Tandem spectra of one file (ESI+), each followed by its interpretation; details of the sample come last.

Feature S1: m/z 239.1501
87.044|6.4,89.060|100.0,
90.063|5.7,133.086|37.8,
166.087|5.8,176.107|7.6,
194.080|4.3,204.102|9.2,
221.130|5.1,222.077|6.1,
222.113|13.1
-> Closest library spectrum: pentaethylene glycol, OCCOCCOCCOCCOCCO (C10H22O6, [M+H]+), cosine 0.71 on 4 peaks; too weak to name it. Fragments with one fitting formula: 89.060 C4H9O2+. Commonly read as 89.060 (polyethylene glycol unit), though other structures fit. RT = 143 s

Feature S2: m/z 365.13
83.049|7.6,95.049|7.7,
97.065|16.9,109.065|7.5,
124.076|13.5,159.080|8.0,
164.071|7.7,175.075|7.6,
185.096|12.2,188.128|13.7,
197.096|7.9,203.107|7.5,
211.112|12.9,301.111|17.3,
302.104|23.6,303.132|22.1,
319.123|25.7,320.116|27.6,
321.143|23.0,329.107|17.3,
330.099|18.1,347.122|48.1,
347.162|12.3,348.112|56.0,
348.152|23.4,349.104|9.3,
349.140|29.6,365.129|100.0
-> No annotation. RT = 142 s

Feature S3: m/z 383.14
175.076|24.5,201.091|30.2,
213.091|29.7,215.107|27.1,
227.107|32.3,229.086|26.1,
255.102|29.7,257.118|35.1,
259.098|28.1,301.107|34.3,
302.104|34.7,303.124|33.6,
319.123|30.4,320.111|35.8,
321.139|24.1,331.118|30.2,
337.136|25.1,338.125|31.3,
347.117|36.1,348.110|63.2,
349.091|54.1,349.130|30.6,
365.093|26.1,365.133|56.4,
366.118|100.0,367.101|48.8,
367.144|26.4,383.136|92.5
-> Likely metal adduct ion. RT = 140 s

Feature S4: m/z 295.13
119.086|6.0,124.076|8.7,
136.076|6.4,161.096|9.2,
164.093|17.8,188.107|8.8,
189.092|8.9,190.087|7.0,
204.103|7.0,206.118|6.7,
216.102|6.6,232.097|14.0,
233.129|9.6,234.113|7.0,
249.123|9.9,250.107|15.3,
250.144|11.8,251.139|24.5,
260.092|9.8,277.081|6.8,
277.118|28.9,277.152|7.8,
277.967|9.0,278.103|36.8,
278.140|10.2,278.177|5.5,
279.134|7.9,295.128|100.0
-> Likely calcium adduct ion: CaC11H24N2O3Na+. RT = 139 s

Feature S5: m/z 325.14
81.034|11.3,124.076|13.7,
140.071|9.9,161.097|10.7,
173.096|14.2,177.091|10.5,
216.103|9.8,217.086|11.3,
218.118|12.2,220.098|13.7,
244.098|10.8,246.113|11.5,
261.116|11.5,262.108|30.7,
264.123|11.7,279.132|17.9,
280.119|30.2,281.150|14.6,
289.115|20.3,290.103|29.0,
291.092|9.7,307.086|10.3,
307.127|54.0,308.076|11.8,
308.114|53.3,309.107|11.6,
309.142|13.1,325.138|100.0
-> Unassigned. RT = 141 s

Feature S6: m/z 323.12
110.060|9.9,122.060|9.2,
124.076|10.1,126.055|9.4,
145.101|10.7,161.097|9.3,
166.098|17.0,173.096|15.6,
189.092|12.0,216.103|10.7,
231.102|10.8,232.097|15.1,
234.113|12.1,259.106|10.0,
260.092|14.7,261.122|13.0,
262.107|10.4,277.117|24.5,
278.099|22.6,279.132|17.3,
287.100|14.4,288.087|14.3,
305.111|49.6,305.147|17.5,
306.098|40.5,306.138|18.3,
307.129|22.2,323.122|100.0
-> Fragments with one fitting formula: 145.101 C11H13+, 124.076 C7H10NO+. RT = 141 s

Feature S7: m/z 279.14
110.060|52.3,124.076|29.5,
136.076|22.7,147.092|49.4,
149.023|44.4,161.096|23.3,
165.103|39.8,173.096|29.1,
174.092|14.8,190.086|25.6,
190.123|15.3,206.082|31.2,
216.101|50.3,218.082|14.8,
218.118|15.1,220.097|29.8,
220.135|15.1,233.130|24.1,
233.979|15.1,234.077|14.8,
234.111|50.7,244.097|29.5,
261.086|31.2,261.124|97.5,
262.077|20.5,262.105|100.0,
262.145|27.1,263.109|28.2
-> Unassigned. RT = 142 s

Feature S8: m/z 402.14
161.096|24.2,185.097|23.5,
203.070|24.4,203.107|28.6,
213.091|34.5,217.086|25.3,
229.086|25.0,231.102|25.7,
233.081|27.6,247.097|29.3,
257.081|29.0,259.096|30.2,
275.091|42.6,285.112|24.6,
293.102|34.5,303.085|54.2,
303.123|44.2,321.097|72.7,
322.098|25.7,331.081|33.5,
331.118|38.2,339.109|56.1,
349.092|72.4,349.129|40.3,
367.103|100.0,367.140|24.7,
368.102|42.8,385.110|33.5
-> Unknown. RT = 143 s

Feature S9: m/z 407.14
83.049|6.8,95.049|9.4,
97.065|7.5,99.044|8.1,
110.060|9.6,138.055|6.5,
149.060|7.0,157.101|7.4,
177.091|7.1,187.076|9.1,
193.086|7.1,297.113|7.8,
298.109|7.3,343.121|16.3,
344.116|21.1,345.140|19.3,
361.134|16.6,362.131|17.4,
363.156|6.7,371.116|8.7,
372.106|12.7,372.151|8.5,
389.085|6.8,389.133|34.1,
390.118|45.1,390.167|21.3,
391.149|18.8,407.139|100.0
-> Fragments with one fitting formula: 157.101 C12H13+, 110.060 C6H8NO+, 97.065 C6H9O+, 95.049 C6H7O+, 83.049 C5H7O+. RT = 143 s

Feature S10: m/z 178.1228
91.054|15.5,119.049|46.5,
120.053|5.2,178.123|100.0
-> Fragments with one fitting formula: 91.054 C7H7+. Commonly read as 91.054 (benzyl or tropylium), though other structures fit. RT = 139 s

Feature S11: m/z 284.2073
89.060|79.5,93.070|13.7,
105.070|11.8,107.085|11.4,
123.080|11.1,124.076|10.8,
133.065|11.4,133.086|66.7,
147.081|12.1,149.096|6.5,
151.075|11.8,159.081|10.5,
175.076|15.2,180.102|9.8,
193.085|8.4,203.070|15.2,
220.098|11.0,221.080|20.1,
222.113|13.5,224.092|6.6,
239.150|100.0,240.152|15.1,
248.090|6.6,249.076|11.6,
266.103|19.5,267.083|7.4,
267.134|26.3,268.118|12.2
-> Unknown. RT = 139 s

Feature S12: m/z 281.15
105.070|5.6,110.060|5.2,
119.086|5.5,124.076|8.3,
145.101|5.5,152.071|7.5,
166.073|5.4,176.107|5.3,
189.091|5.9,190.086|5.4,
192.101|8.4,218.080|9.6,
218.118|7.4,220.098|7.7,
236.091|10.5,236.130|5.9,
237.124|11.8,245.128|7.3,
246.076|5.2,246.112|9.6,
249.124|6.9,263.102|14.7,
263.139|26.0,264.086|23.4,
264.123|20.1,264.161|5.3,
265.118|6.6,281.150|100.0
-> Fragments with one fitting formula: 145.101 C11H13+, 119.086 C9H11+, 105.070 C8H9+. RT = 142 s

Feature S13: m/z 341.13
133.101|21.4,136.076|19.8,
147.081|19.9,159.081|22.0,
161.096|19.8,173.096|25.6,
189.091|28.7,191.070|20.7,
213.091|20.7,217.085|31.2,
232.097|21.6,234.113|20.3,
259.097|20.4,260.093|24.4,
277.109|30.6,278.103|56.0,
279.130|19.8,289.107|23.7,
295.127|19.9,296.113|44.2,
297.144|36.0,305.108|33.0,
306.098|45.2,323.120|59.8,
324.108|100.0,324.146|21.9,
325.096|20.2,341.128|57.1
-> Likely metal adduct ion. RT = 143 s

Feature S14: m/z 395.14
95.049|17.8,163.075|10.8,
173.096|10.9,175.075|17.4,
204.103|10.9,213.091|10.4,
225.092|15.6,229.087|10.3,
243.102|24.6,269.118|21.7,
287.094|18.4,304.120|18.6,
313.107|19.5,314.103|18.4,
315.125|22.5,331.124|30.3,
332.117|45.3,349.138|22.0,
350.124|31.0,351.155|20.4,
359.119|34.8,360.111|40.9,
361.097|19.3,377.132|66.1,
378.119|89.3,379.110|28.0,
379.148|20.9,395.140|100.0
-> Likely calcium adduct ion: CaC13H29N3O6S+. This scan alone may not settle the call. RT = 140 s

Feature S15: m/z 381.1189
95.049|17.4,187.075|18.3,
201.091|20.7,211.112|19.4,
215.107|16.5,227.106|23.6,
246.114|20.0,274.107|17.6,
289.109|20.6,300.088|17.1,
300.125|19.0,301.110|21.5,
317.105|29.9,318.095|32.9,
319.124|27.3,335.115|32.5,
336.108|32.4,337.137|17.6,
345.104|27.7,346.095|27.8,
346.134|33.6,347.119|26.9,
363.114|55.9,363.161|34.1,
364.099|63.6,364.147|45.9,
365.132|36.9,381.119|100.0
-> No annotation. RT = 140 s

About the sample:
Source given for the study: environmental samples
Acquired on: Q Exactive
Preparation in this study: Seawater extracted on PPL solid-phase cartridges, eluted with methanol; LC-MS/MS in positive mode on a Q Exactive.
Material: seawater dissolved organic matter
Method: positive mode
Extract: PPL solid-phase extraction
Project: Marine DOM Hawaii K-Bay Survey
